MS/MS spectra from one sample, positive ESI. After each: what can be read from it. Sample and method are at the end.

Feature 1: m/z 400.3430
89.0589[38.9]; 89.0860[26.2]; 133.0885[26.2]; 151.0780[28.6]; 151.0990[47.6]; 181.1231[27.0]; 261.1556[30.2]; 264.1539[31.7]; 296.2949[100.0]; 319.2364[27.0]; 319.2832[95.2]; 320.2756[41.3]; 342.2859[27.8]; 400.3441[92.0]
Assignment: Ion formula probably C23H46NO4+. Class: Fatty Acyls. (p = 0.85). Elutes at 6.2 min.

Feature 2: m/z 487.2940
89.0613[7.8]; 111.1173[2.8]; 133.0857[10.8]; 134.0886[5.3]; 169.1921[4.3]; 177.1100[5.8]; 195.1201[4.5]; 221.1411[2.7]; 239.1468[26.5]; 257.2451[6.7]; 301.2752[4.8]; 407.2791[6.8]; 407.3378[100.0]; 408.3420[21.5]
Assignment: Precursor loses SO3 to 407.3378. [M+H]+ of C22H46O9S; probably C12-alkyl-5-ethoxy-sulfate, CCCCCCCCCCCCOCCOCCOCCOCCOCCOS(=O)(=O)O or a near isomer. (p = 0.73). Elutes at 6.2 min.
Chance of each structure for C22H46O9S [M+H]+: C12-alkyl-5-ethoxy-sulfate, CCCCCCCCCCCCOCCOCCOCCOCCOCCOS(=O)(=O)O 0.73 | none of these 0.27

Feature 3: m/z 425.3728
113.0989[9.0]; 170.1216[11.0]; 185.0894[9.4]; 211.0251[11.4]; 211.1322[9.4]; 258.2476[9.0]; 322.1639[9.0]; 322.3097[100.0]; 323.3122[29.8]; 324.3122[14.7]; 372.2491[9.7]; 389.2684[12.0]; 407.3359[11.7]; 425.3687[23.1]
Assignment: Ion formula probably C25H49N2O3+. (p = 0.53). Elutes at 6.2 min.
Chance of each structure for C25H48N2O3 [M+H]+: CCCCCCCCC=CCCCCCCCC(=O)NCCC[N+](C)(C)CC(=O)[O-] 0.45 | none of these 0.55

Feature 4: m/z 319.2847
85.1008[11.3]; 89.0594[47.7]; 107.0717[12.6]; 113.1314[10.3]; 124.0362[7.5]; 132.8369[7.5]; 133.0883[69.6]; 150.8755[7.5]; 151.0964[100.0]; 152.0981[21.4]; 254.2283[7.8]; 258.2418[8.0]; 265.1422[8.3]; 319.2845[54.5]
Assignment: Ion C18H39O4+, likely [M+H]+ of C18H38O4; structure open. A better scan would help confirm this. (p = 0.77). Elutes at 6.0 min.
Chance of each structure for C18H38O4 [M+H]+: Triethylene Glycol Monododecyl Ether, CCCCCCCCCCCCOCCOCCOCCO 0.17 | none of these 0.83

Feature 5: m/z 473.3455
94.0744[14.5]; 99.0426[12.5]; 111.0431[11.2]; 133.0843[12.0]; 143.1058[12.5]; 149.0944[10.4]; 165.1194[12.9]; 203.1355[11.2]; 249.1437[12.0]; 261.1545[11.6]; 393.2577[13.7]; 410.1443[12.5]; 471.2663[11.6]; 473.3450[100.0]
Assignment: Ion formula probably C24H50NaO7+. This ion alone may not settle the call. Elutes at 6.3 min.

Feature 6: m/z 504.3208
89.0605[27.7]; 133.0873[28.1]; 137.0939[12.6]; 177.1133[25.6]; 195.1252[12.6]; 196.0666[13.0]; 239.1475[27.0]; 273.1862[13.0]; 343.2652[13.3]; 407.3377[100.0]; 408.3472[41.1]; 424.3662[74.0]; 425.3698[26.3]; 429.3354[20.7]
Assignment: Precursor loses SO3 to 424.3662. Tentatively C12-alkyl-5-ethoxy-sulfate, CCCCCCCCCCCCOCCOCCOCCOCCOCCOS(=O)(=O)O or a related isomer (C22H46O9S, [M+NH4]+). A better scan would help confirm this. (p = 0.57). Elutes at 6.2 min.
Chance of each structure for C22H46O9S [M+NH4]+: C12-alkyl-5-ethoxy-sulfate, CCCCCCCCCCCCOCCOCCOCCOCCOCCOS(=O)(=O)O 0.57 | none of these 0.43

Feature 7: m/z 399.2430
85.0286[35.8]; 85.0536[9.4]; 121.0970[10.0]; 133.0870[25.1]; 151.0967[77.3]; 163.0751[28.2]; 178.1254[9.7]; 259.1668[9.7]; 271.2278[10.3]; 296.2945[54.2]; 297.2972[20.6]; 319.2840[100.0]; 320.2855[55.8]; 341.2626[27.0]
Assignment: Ion C18H39O7S+, likely [M+H]+ of C18H38O7S; structure open. Class: Organic sulfuric acids and derivatives. A better scan would help confirm this. (p = 0.83). Elutes at 6.1 min.
Chance of each structure for C18H38O7S [M+H]+: 2-[2-(2-dodecoxyethoxy)ethoxy]ethyl hydrogen sulfate, CCCCCCCCCCCCOCCOCCOCCOS(=O)(=O)O 0.45 | none of these 0.55

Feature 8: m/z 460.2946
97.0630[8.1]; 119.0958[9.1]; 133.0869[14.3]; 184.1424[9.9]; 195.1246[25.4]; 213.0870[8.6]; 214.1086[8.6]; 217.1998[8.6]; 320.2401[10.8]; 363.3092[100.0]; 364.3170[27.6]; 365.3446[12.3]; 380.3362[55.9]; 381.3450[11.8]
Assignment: Tentatively CCCCCCCCCCCCOCCOCCOCCOCCOS(=O)(=O)O or a related isomer (C20H42O8S, [M+NH4]+). A better scan would help confirm this. (p = 0.59). Elutes at 6.2 min.
Chance of each structure for C20H42O8S [M+NH4]+: CCCCCCCCCCCCOCCOCCOCCOCCOS(=O)(=O)O 0.59 | none of these 0.41

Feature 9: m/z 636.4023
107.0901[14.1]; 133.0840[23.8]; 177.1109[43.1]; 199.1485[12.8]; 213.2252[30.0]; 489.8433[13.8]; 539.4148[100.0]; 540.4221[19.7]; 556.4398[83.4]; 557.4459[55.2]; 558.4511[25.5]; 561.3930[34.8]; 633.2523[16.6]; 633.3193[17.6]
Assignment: Ion formula probably C28H62NO12S+. A better scan would help confirm this. Elutes at 6.4 min.

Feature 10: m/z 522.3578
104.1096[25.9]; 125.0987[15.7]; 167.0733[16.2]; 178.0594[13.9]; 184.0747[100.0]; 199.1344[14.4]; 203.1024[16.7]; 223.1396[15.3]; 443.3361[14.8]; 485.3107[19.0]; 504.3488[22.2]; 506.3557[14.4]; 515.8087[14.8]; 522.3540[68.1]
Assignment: Precursor loses H2O to 504.3488. Composition C26H53NO7P+; not identified further. A better scan would help confirm this. Elutes at 6.1 min.

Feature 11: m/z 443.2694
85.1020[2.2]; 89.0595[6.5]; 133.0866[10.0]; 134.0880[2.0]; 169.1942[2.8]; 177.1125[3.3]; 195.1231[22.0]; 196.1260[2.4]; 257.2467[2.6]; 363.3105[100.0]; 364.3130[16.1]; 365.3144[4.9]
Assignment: [M+H]+ of C20H42O8S; probably CCCCCCCCCCCCOCCOCCOCCOCCOS(=O)(=O)O or a near isomer. Class: Organic sulfuric acids and derivatives. (p = 0.75). Elutes at 6.1 min.
Chance of each structure for C20H42O8S [M+H]+: CCCCCCCCCCCCOCCOCCOCCOCCOS(=O)(=O)O 0.75 | none of these 0.25

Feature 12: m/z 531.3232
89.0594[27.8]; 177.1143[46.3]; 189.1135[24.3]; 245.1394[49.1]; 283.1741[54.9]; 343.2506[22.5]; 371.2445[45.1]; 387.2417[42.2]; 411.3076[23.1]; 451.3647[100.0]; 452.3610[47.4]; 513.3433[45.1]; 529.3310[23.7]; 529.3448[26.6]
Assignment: Ion formula probably C24H51O10S+. A better scan would help confirm this. Elutes at 6.3 min.

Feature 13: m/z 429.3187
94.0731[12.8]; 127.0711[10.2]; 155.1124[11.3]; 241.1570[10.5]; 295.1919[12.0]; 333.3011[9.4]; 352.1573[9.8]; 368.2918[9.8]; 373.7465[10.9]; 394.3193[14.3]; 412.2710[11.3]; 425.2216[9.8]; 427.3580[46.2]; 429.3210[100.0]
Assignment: Ion formula probably C22H46NaO6+. This ion alone may not settle the call. Elutes at 6.2 min.

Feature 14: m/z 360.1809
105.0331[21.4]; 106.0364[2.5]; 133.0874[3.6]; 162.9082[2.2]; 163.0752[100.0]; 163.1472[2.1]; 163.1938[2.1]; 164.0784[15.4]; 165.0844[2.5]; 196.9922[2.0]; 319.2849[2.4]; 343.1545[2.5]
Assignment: [M+NH4]+ of C20H22O5; best candidate, uncertain: Di(propylene glycol) dibenzoate, CC(COCC(C)OC(=O)c1ccccc1)OC(=O)c1ccccc1. Class: Benzene and substituted derivatives. (p = 0.61). Elutes at 6.1 min.
Chance of each structure for C20H22O5 [M+NH4]+: Di(propylene glycol) dibenzoate, CC(COCC(C)OC(=O)c1ccccc1)OC(=O)c1ccccc1 0.61 | 2-(2-benzoyloxypropoxy)propyl benzoate, CC(COC(=O)c1ccccc1)OCC(C)OC(=O)c1ccccc1 0.14 | 2-(1-benzoyloxypropan-2-yloxy)propyl benzoate, CC(COC(=O)c1ccccc1)OC(C)COC(=O)c1ccccc1 0.06 | 3-(3-benzoyloxypropoxy)propyl benzoate, O=C(OCCCOCCCOC(=O)c1ccccc1)c1ccccc1 0.04 | none of these 0.15

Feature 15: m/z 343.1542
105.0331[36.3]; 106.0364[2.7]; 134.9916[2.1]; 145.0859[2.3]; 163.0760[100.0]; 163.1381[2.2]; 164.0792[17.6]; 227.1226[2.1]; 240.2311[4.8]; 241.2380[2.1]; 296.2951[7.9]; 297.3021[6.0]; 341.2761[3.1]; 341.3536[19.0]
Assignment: Tentatively Di(propylene glycol) dibenzoate, CC(COCC(C)OC(=O)c1ccccc1)OC(=O)c1ccccc1 or a related isomer (C20H22O5, [M+H]+). A better scan would help confirm this. (p = 0.69). Elutes at 6.0 min.
Chance of each structure for C20H22O5 [M+H]+: Di(propylene glycol) dibenzoate, CC(COCC(C)OC(=O)c1ccccc1)OC(=O)c1ccccc1 0.29 | 2-(2-benzoyloxypropoxy)propyl benzoate, CC(COC(=O)c1ccccc1)OCC(C)OC(=O)c1ccccc1 0.17 | 3-(3-benzoyloxypropoxy)propyl benzoate, O=C(OCCCOCCCOC(=O)c1ccccc1)c1ccccc1 0.07 | 3-(2-benzoyloxypropoxy)propyl benzoate, CC(COCCCOC(=O)c1ccccc1)OC(=O)c1ccccc1 0.05 | none of these 0.42

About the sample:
Organism: Homo sapiens
Acquired on: maXis
Study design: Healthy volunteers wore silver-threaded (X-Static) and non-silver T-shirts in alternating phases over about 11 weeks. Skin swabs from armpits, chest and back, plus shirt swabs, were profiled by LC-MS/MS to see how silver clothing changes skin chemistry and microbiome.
Sample: time: Week 11; clinical group: healthy; method: reverse phase C18, positive ESI, Maxis Impact II; material: skin swab, armpit
Dataset: Lululemon clothes study
Repository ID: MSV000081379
